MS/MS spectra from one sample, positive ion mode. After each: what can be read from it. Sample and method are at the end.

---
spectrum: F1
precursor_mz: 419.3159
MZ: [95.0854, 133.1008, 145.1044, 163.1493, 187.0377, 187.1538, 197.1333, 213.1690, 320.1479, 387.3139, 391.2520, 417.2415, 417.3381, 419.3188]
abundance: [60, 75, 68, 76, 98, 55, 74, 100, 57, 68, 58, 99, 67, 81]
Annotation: Tentative composition C26H43O4+. Some main peaks are unassigned, so the spectrum may be mixed. Retention 521 s.

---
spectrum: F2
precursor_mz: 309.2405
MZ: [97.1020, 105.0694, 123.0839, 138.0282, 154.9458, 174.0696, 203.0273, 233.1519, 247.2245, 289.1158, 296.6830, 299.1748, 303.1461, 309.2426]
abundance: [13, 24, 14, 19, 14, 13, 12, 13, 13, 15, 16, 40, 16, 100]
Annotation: Small ions: 105.0694 C8H9+. Retention 531 s.

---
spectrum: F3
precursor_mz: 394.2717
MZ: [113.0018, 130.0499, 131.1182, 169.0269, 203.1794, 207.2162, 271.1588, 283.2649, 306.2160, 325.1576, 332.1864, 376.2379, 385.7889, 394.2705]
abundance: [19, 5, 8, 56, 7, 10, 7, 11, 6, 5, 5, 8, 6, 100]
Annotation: Tentative composition C24H37NNaO2+. This ion alone may not settle the call. Retention 495 s.

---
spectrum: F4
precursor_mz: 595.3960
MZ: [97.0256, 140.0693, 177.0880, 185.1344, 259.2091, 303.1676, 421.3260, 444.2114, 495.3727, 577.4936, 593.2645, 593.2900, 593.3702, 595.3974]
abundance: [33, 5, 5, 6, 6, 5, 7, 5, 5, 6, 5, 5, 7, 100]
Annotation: Unknown. Retention 526 s.

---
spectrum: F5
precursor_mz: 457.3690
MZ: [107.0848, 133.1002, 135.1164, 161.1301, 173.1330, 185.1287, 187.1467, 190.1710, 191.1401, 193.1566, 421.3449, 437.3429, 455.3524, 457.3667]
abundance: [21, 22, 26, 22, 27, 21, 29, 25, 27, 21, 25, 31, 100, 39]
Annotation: Tentative composition C30H49O3+. Retention 424 s.

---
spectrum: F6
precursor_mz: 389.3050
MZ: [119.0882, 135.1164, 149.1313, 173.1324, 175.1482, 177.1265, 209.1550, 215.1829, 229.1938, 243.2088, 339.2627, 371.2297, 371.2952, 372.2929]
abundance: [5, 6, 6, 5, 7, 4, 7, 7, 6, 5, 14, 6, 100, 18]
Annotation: Likely formula C25H40O3 ([M+H]+, ion C25H41O3+). Confidence 0.80. Retention 465 s.
Peak assignments: 135.1164 C10H15+ | 173.1324 C13H17+ | 175.1482 C13H19+ | 177.1265 C12H17O+ | 371.2952 C25H39O2+ loss of H2O
Chance of each structure for C25H40O3 [M+H]+: COC(=O)CCC(C)C1CCC2C3CC=C4CC(O)CCC4(C)C3CCC12C, p=10% | COC(=O)CCC(C)C1CCC2C3CCC4C=CCCC4(C)C3CC(O)C12C, p=4% | none of these, p=86%

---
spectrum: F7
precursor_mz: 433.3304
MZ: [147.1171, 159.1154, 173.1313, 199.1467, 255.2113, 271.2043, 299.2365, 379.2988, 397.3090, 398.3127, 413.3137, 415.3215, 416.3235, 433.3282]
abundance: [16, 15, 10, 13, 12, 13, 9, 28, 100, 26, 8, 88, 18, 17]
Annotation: [M+H-H2O]+ of C27H46O5; a weak lead is trihydroxycholestanoic acid, CC(CCCC(C)C1CCC2C3C(O)CC4CC(O)CCC4(C)C3CC(O)C12C)C(=O)O or something close to it. Confidence 0.50. Retention 435 s.
Peak assignments: 147.1171 C11H15+ | 255.2113 C19H27+ | 299.2365 C21H31O+ | 379.2988 C27H39O+ loss of 3 H2O | 397.3090 C27H41O2+ loss of 2 H2O | 415.3215 C27H43O3+ loss of H2O | 433.3282 precursor

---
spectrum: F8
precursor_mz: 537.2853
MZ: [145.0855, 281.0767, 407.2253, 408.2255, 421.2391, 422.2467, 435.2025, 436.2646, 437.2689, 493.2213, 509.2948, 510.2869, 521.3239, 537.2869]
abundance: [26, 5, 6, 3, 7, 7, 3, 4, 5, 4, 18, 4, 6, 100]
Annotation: Tentative composition C33H37N4O3+. Confidence 0.64. Retention 561 s.
Peak assignments: 145.0855 C7H13O3+ | 407.2253 C29H29NO+• | 421.2391 C28H29N4+ | 422.2467 C30H32NO+ | 436.2646 C31H34NO+ | 437.2689 C29H33N4+ | 493.2213 C30H29N4O3+ loss of C3H8 | 537.2869 precursor

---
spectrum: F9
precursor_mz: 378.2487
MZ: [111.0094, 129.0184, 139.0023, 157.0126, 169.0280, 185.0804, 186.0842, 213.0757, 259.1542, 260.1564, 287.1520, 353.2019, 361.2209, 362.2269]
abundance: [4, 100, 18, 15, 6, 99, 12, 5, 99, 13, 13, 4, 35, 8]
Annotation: [M+NH4]+ of C18H32O7, probably Tributyl citrate, CCCCOC(=O)CC(O)(CC(=O)OCCCC)C(=O)OCCCC. Confidence 0.71. Retention 471 s.
Peak assignments: 129.0184 C5H5O4+ | 157.0126 C6H5O5+ | 185.0804 C9H13O4+ | 259.1542 C13H23O5+ | 361.2209 C18H33O7+ loss of NH3
Chance of each structure for C18H32O7 [M+NH4]+: Tributyl citrate, CCCCOC(=O)CC(O)(CC(=O)OCCCC)C(=O)OCCCC, p=71% | dibutyl 2-(1-butylperoxyethenyl)-2-hydroxybutanedioate, C=C(OOCCCC)C(O)(CC(=O)OCCCC)C(=O)OCCCC, p=8% | tris(2-methylpropyl) 2-hydroxypropane-1,2,3-tricarboxylate, CC(C)COC(=O)CC(O)(CC(=O)OCC(C)C)C(=O)OCC(C)C, p=7% | CCCCOC(=O)CC(O)(CC(=O)OCC(C)C)C(=O)OCCCC, p=4% | tributyl 1-hydroxypropane-1,2,3-tricarboxylate, CCCCOC(=O)CC(C(=O)OCCCC)C(O)C(=O)OCCCC, p=3% | none of these, p=7%

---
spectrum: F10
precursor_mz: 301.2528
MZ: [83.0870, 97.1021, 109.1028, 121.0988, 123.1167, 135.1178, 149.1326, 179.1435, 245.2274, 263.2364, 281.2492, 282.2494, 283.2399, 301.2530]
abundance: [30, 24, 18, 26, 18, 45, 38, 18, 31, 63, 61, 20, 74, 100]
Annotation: Composition C21H33O+; not identified further. This scan alone may not settle the call. Retention 442 s.

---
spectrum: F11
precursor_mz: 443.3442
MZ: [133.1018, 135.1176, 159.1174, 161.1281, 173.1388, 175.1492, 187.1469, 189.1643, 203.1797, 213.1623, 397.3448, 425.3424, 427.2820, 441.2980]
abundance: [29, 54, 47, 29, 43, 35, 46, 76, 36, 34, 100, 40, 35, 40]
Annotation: Small ions: 173.1388 C7H17N4O+, 161.1281 C7H17N2O2+, 159.1174 C12H15+, 133.1018 C10H13+. Retention 530 s.

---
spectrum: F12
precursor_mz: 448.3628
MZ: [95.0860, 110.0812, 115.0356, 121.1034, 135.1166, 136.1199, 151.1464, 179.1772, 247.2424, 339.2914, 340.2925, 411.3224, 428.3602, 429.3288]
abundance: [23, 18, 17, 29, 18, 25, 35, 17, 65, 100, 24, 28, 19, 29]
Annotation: Small ions: 135.1166 C10H15+, 95.0860 C7H11+. Retention 461 s.

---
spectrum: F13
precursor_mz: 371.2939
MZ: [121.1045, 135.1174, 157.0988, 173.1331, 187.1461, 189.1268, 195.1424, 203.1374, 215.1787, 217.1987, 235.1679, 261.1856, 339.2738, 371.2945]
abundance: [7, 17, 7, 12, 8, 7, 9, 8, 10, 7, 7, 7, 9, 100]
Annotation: Composition C25H39O2+; not identified further. Retention 469 s.

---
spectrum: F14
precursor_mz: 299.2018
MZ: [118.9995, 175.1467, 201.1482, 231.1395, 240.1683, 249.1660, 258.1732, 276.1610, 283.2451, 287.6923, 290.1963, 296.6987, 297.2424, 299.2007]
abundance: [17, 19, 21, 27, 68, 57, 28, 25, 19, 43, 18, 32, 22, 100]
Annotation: Losses from the precursor: C5H8 to 231.1395. Retention 496 s.

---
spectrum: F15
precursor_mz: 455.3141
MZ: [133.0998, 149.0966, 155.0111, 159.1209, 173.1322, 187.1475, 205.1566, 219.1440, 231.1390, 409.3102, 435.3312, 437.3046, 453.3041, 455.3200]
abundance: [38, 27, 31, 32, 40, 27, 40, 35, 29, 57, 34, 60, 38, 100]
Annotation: Losses from the precursor: H2O to 437.3046, CH2O2 to 409.3102. Small ions: 173.1322 C13H17+, 149.0966 C10H13O+. Retention 447 s.

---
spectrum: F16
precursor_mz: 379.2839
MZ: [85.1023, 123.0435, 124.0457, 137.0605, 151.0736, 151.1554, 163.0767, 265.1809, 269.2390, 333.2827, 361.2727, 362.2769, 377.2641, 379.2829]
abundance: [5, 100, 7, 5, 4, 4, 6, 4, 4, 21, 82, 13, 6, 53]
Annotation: Losses from the precursor: H2O to 361.2727. Ranked ion formulas (unconfirmed): C23H39O4+ (score 0.95, explains 38%). Under C23H39O4+: fragment formulas: 361.2727 C23H37O3+, 137.0605 C8H9O2+, 123.0435 C7H7O2+. Retention 486 s.

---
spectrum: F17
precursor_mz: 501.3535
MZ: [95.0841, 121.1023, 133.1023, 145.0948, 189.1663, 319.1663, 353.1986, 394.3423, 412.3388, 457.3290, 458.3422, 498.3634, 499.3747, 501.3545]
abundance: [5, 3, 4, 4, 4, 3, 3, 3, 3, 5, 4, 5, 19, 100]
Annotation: Not annotated. Retention 452 s.

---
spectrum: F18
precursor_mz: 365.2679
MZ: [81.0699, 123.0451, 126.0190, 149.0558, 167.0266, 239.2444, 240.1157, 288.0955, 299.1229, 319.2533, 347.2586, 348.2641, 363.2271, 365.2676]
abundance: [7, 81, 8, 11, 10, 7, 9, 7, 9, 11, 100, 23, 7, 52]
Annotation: Likely formula C22H36O4 ([M+H]+, ion C22H37O4+). Retention 461 s.

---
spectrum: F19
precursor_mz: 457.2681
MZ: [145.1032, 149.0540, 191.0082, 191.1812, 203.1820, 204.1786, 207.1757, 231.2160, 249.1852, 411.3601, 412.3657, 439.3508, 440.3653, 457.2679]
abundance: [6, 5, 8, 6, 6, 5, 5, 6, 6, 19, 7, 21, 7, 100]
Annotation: Not annotated. Retention 553 s.

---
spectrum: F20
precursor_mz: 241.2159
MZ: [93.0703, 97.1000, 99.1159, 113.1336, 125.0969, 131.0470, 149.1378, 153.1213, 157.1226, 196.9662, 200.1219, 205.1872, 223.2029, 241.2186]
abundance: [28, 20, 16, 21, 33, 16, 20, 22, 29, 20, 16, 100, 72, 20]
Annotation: Tentative composition C15H29O2+. Retention 540 s.

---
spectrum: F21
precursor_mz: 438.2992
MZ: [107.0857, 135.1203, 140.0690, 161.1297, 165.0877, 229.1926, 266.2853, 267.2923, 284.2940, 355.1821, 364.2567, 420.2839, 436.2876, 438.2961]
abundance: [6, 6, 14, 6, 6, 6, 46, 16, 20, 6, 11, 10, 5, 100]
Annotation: Composition C21H45NO6P+; not identified further. This scan alone may not settle the call. Retention 447 s.

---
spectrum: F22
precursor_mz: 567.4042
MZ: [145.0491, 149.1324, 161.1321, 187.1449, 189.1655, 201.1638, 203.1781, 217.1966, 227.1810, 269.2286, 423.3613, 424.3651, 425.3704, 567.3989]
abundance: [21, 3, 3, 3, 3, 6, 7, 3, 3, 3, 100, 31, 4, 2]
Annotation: Tentative composition C36H55O5+. This ion alone may not settle the call. Confidence 0.51. Retention 543 s.
Peak assignments: 145.0491 C6H9O4+ | 201.1638 C15H21+ | 423.3613 C30H47O+ | 567.3989 precursor

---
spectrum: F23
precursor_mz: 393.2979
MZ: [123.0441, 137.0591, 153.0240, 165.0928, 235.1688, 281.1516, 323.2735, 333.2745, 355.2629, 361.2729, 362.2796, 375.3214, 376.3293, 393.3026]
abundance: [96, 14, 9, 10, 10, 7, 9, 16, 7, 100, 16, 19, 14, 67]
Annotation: Losses from the precursor: CH4O to 361.2729. Small ions: 123.0441 C7H7O2+. Retention 566 s.

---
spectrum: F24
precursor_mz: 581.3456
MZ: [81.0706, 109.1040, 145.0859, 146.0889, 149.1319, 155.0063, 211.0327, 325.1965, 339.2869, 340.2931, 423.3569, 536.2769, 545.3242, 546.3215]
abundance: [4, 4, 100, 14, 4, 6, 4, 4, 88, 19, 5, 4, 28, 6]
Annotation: Losses from the precursor: 2 H2O to 545.3242. Small ions: 145.0859 C7H13O3+. Retention 544 s.

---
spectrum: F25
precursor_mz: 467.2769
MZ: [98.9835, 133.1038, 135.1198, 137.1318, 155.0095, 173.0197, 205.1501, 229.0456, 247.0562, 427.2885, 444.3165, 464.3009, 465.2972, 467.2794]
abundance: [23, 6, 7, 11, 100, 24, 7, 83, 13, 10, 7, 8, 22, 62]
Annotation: Small ions: 137.1318 C10H17+. Retention 429 s.

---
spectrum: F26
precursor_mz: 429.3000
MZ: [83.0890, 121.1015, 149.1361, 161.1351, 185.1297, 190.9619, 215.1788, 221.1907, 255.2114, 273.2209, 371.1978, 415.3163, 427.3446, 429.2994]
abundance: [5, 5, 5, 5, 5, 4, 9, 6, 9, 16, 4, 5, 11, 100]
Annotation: Tentative composition C27H41O4+. Retention 468 s.

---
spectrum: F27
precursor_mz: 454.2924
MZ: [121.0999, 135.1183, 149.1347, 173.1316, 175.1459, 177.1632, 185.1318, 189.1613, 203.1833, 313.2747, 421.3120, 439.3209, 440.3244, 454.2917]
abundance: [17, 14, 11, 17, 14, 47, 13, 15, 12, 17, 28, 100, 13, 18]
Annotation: Composition C21H45NO7P+; not identified further. This scan alone may not settle the call. Some main peaks are unassigned, so the spectrum may be mixed. Retention 433 s.

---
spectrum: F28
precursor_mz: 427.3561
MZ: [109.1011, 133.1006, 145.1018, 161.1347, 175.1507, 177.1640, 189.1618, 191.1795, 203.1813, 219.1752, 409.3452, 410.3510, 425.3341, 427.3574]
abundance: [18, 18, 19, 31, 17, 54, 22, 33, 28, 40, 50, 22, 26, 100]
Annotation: Composition C29H47O2+; not identified further. Retention 485 s.

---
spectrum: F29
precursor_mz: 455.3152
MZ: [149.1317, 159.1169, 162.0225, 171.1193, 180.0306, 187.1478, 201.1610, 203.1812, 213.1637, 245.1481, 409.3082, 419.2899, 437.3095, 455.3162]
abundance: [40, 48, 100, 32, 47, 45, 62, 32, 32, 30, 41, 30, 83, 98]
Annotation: Tentative composition C29H43O4+. Retention 471 s.

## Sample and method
Organism or sample type: Mus musculus
Mass spectrometer: Bruker impact HD (Q-TOF)
Preparation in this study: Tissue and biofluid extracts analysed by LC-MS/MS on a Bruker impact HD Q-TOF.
Treatment: saline (vehicle control)
Time: embryonic day 17.5
Dataset: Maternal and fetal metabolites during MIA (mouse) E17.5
Tags: Microbiome, pregnancy, fetomaternal
